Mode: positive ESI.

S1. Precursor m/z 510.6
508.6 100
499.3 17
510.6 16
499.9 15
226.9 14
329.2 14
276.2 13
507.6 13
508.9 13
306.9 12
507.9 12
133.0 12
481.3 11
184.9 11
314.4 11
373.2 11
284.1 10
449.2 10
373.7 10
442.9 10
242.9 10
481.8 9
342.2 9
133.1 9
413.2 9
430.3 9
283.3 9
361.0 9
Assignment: Ion formula probably C34H72NO+. This scan alone may not settle the call. RT = 589 s

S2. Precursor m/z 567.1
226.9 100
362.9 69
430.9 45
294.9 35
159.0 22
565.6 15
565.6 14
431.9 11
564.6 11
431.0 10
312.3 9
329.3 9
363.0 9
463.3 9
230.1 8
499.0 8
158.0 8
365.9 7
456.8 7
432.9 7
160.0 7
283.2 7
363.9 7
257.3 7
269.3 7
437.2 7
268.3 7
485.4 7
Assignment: Reads as inorganic or metal-containing ion. This scan alone may not settle the call. RT = 705 s

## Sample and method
Species: Cyanobacteria
Mass spectrometer: maXis
Preparation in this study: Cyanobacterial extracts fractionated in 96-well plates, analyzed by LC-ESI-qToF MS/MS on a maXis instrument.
Method: LC-ESI-qToF MS/MS, maXis
Dataset: Cyanobacteria
